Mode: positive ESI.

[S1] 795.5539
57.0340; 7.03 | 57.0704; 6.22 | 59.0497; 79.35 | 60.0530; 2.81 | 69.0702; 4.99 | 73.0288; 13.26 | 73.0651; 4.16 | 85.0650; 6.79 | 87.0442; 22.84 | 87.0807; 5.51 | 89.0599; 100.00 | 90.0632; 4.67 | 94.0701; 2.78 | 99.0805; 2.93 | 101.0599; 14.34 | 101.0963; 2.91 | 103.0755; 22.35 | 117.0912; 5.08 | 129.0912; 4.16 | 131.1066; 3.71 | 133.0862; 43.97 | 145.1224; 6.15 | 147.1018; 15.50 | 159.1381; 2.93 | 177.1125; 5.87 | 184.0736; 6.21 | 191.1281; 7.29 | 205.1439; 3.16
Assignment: Low-mass fragments fit 147.1018 C7H15O3+, 145.1224 C8H17O2+, 133.0862 C6H13O3+, 117.0912 C6H13O2+, 103.0755 C5H11O2+, 101.0599 C5H9O2+, 89.0599 C4H9O2+, 87.0807 C5H11O+, 87.0442 C4H7O2+, 85.0650 C5H9O+, 73.0288 C3H5O2+, 59.0497 C3H7O+, 57.0704 C4H9+, 57.0340 C3H5O+. No formula scored well. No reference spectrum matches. Retention 6.7 min.

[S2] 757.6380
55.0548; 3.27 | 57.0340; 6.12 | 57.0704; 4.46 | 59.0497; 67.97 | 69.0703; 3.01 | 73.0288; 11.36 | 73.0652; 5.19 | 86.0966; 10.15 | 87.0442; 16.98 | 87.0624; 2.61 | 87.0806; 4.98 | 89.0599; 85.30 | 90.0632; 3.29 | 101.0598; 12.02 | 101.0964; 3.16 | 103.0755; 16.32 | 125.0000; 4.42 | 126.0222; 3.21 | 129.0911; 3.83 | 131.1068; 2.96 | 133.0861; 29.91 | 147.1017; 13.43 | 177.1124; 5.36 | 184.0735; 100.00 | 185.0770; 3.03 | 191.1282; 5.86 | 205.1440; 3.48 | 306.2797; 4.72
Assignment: Low-mass fragments fit 147.1017 C7H15O3+, 133.0861 C6H13O3+, 103.0755 C5H11O2+, 101.0598 C5H9O2+, 89.0599 C4H9O2+, 87.0442 C4H7O2+, 86.0966 C5H12N+, 73.0652 C4H9O+, 73.0288 C3H5O2+, 59.0497 C3H7O+, 57.0340 C3H5O+. No formula scored well. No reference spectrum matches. Retention 6.7 min.

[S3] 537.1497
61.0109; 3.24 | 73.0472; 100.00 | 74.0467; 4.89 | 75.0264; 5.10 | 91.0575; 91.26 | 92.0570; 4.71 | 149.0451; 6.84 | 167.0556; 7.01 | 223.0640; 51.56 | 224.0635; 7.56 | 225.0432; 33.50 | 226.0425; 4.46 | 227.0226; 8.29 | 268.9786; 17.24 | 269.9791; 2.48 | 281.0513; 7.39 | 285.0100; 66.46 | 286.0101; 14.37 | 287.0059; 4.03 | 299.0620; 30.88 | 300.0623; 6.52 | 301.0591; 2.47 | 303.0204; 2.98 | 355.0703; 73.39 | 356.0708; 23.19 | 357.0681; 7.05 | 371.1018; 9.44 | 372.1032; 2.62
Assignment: Reads as siloxane background ion. Retention 6.7 min.

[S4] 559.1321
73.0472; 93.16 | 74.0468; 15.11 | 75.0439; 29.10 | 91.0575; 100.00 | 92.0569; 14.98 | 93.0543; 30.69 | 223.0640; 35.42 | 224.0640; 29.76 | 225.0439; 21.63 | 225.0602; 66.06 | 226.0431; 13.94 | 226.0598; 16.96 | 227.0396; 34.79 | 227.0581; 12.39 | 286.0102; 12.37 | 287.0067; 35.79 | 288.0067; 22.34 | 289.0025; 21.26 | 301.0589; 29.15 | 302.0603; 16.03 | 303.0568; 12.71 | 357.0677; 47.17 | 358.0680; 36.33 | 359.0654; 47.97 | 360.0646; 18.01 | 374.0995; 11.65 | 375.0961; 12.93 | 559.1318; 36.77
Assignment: Low-mass fragments fit 93.0543 C3H9O3+, 75.0439 C3H7O2+. No formula scored well. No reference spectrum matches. Retention 6.7 min.

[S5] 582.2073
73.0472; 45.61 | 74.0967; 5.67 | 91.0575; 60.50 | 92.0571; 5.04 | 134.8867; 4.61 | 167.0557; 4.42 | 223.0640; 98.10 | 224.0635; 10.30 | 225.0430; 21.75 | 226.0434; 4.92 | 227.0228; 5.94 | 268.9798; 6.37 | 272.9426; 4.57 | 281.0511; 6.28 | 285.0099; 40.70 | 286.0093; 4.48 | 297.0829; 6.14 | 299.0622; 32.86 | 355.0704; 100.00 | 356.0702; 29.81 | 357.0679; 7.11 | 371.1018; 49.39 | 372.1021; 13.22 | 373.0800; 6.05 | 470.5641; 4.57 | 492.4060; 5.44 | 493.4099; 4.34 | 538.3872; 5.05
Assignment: Reads as siloxane background ion. Retention 6.7 min.

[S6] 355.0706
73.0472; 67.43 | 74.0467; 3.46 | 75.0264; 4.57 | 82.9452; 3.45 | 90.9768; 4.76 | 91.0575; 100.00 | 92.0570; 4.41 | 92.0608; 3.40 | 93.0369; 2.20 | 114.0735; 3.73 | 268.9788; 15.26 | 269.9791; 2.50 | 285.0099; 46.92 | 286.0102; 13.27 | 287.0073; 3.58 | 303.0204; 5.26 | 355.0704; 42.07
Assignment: Reads as siloxane background ion. Retention 6.7 min.

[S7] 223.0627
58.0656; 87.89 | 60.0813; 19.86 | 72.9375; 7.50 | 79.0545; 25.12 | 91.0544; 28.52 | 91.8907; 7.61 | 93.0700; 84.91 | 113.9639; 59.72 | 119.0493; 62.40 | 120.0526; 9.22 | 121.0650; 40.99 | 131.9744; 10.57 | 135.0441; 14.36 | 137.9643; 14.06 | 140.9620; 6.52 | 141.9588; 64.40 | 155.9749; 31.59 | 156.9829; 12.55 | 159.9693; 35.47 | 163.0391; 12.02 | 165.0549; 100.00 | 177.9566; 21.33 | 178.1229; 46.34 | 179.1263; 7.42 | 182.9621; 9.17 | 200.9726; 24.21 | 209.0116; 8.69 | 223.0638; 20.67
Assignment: Low-mass fragments fit 121.0650 C8H9O+, 93.0700 C7H9+, 91.0544 C7H7+, 79.0545 C6H7+, 58.0656 C3H8N+. No formula scored well. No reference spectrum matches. Retention 6.8 min.

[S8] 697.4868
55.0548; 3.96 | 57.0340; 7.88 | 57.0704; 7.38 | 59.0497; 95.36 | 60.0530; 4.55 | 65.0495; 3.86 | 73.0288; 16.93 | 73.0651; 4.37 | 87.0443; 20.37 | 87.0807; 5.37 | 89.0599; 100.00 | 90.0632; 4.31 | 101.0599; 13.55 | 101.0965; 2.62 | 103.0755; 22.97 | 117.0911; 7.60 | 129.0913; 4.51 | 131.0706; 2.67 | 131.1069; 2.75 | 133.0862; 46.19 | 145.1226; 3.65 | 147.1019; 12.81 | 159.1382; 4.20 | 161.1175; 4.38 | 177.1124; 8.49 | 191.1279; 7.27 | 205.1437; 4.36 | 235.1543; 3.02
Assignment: Low-mass fragments fit 147.1019 C7H15O3+, 133.0862 C6H13O3+, 117.0911 C6H13O2+, 103.0755 C5H11O2+, 101.0599 C5H9O2+, 89.0599 C4H9O2+, 87.0807 C5H11O+, 87.0443 C4H7O2+, 73.0288 C3H5O2+, 59.0497 C3H7O+, 57.0704 C4H9+, 57.0340 C3H5O+. Ranked ion formulas (unconfirmed): C37H70NaO10+ 0.09. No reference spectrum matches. Retention 6.9 min.

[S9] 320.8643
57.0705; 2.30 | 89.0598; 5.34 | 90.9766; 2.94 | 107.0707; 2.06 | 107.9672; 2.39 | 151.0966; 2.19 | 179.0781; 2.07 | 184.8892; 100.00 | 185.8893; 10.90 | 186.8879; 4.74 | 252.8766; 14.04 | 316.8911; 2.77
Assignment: Reads as inorganic or metal-containing ion. Retention 6.9 min.

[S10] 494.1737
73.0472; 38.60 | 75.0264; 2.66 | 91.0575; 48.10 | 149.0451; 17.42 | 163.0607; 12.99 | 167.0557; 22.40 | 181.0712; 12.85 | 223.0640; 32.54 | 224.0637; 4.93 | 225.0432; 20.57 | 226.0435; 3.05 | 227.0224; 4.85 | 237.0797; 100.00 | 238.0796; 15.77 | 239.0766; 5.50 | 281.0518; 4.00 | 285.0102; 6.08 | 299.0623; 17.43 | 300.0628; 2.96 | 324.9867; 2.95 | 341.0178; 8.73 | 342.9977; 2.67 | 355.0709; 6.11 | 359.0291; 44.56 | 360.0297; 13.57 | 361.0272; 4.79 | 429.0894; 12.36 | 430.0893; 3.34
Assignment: Reads as siloxane background ion. Retention 7.0 min.

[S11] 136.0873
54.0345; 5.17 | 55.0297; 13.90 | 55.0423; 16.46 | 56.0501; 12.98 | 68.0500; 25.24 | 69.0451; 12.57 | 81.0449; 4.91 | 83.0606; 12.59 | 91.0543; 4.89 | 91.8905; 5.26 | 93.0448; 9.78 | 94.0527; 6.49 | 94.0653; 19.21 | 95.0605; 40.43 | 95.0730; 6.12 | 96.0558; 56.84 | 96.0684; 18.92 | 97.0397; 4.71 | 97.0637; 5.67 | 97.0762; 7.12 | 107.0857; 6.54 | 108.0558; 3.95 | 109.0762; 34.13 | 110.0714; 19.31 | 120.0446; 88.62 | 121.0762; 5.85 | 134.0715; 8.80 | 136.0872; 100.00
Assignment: Best ion formula, uncertain: C7H10N3+. Retention 7.1 min.
Peak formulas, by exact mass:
- 136.0872: precursor
- 110.0714: C5H8N3+ (loss of C2H2)
- 109.0762: C6H9N2+ (loss of HCN)
- 108.0558: C5H6N3+ (loss of C2H4)
- 97.0762: C5H9N2+ (loss of C2HN)
- 96.0558: C4H6N3+ (loss of C3H4)
- 95.0605: C5H7N2+ (loss of C2H3N)
- 94.0653: C6H8N+ (loss of CH2N2)
- 93.0448: C5H5N2+ (loss of C2H5N)
- 83.0606: C4H7N2+ (loss of C3H3N)
- 81.0449: C4H5N2+ (loss of C3H5N)
- 69.0451: C3H5N2+ (loss of C4H5N)
- 68.0500: C4H6N+ (loss of C3H4N2)
- 56.0501: C3H6N+ (loss of C4H4N2)
- 55.0297: C2H3N2+ (loss of C5H7N)
- 54.0345: C3H4N+ (loss of C4H6N2)

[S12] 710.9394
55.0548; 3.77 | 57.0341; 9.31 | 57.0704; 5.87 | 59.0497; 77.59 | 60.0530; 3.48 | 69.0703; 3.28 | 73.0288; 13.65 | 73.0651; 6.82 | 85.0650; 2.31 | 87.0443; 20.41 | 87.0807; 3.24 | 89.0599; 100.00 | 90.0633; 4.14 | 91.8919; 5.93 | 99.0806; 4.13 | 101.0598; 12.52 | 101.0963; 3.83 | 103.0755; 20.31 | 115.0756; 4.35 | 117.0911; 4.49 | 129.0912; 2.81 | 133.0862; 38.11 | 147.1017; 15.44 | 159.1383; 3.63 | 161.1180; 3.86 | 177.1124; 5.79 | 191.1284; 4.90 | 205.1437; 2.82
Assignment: Low-mass fragments fit 147.1017 C7H15O3+, 133.0862 C6H13O3+, 103.0755 C5H11O2+, 101.0598 C5H9O2+, 89.0599 C4H9O2+, 87.0443 C4H7O2+, 73.0651 C4H9O+, 73.0288 C3H5O2+, 59.0497 C3H7O+, 57.0704 C4H9+, 57.0341 C3H5O+. No formula scored well. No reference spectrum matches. Retention 7.1 min.

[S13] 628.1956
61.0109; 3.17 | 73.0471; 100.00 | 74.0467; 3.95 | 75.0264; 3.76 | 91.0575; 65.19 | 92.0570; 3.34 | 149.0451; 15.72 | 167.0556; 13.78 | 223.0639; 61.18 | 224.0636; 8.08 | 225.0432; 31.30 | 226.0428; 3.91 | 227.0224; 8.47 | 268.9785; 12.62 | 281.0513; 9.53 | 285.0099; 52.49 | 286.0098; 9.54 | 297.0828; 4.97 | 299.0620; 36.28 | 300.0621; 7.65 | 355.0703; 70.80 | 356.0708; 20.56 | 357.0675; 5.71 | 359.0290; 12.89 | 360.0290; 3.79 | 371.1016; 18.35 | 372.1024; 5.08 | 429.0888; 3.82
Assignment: Reads as siloxane background ion. Retention 7.2 min.

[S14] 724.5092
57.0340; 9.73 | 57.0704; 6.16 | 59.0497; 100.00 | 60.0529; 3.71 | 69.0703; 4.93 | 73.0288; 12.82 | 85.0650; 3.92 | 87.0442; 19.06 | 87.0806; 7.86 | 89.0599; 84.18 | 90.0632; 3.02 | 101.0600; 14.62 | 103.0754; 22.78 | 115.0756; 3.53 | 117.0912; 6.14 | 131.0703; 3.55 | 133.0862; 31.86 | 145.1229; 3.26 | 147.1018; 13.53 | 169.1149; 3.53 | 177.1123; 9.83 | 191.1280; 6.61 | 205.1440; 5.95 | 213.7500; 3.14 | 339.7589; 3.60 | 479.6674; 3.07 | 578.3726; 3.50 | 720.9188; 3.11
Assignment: Low-mass fragments fit 147.1018 C7H15O3+, 133.0862 C6H13O3+, 117.0912 C6H13O2+, 103.0754 C5H11O2+, 101.0600 C5H9O2+, 89.0599 C4H9O2+, 87.0806 C5H11O+, 87.0442 C4H7O2+, 73.0288 C3H5O2+, 59.0497 C3H7O+, 57.0704 C4H9+, 57.0340 C3H5O+. No formula scored well. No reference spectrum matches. Retention 7.3 min.

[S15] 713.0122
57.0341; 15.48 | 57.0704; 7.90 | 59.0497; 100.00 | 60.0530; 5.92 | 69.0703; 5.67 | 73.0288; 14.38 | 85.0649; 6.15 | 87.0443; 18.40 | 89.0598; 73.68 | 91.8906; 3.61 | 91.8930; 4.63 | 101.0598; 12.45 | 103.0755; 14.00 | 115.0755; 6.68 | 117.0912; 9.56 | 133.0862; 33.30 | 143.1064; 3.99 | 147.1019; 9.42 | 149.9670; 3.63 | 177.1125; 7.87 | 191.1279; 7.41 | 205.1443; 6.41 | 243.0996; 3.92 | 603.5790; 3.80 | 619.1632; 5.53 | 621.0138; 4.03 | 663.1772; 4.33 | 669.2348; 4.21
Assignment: Low-mass fragments fit 147.1019 C7H15O3+, 133.0862 C6H13O3+, 117.0912 C6H13O2+, 115.0755 C6H11O2+, 103.0755 C5H11O2+, 101.0598 C5H9O2+, 89.0598 C4H9O2+, 87.0443 C4H7O2+, 85.0649 C5H9O+, 73.0288 C3H5O2+, 69.0703 C5H9+, 59.0497 C3H7O+, 57.0704 C4H9+, 57.0341 C3H5O+. No formula scored well. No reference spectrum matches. Retention 7.3 min.

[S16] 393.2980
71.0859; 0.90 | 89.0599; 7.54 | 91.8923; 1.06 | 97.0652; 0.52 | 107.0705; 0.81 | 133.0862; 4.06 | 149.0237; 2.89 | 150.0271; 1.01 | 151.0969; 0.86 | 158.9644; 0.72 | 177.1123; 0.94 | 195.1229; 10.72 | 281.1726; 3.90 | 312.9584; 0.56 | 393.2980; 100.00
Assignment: Best ion formula, uncertain: C22H42NaO4+. A better scan would help confirm this. Retention 7.3 min.
Peak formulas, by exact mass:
- 393.2980: precursor
- 281.1726: C14H26NaO4+
- 151.0969: C6H15O4+
- 107.0705: C4H11O3+
- 97.0652: C6H9O+
- 71.0859: C5H11+

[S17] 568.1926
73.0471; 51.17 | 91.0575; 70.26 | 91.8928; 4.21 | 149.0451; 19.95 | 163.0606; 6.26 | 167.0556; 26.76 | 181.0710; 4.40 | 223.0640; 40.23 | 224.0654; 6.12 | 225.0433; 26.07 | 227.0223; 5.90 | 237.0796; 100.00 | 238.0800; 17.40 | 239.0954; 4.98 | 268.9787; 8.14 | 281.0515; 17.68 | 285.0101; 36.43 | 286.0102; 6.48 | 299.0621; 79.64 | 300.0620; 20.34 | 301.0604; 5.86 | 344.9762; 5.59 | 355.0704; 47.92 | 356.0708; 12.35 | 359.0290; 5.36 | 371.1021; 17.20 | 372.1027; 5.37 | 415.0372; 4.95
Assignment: Low-mass fragments fit 163.0606 C6H11O5+, 149.0451 C5H9O5+. No formula scored well. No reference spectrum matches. Retention 7.4 min.

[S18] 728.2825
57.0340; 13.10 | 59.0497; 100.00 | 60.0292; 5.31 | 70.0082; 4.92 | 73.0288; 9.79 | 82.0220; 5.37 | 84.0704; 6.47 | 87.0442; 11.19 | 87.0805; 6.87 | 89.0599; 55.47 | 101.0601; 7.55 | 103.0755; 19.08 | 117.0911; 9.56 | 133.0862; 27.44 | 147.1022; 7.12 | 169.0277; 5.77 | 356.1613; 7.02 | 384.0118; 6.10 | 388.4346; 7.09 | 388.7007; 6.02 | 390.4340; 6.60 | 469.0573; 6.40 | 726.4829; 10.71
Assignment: Low-mass fragments fit 147.1022 C7H15O3+, 133.0862 C6H13O3+, 117.0911 C6H13O2+, 103.0755 C5H11O2+, 101.0601 C5H9O2+, 89.0599 C4H9O2+, 87.0805 C5H11O+, 87.0442 C4H7O2+, 73.0288 C3H5O2+, 59.0497 C3H7O+, 57.0340 C3H5O+. Ranked ion formulas (unconfirmed): C39H42N3O11+ 0.13. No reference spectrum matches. Retention 7.5 min.

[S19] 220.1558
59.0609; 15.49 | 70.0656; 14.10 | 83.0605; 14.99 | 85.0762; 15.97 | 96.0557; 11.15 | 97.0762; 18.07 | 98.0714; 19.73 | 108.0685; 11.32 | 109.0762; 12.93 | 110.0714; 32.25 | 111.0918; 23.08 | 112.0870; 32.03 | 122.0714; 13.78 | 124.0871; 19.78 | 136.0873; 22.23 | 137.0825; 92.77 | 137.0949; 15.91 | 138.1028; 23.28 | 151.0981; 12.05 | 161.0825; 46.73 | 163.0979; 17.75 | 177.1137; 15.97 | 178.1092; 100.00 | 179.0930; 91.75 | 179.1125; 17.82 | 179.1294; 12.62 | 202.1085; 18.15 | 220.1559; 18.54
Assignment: Best ion formula, uncertain: C11H18N5+. Retention 7.5 min.
Peak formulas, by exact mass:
- 220.1559: precursor
- 179.1294: C9H15N4+ (loss of C2H3N)
- 178.1092: C8H12N5+ (loss of C3H6)
- 163.0979: C8H11N4+ (loss of C3H7N)
- 161.0825: C8H9N4+ (loss of C3H9N)
- 151.0981: C7H11N4+ (loss of C4H7N)
- 138.1028: C7H12N3+ (loss of C4H6N2)
- 137.0949: C7H11N3+•
- 137.0825: C6H9N4+ (loss of C5H9N)
- 136.0873: C7H10N3+ (loss of C4H8N2)
- 124.0871: C6H10N3+ (loss of C5H8N2)
- 122.0714: C6H8N3+ (loss of C5H10N2)
- 112.0870: C5H10N3+
- 111.0918: C6H11N2+
- 110.0714: C5H8N3+
- 109.0762: C6H9N2+
- 108.0685: C6H8N2+•
- 98.0714: C4H8N3+
- 97.0762: C5H9N2+
- 96.0557: C4H6N3+
- 85.0762: C4H9N2+
- 83.0605: C4H7N2+
- 70.0656: C4H8N+
- 59.0609: C2H7N2+

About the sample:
Mass spectrometer: Q Exactive
Method: C18 positive mode DDA Q Exactive
Run type: blank
Project: Maternal Infant Mouse Antibiotics
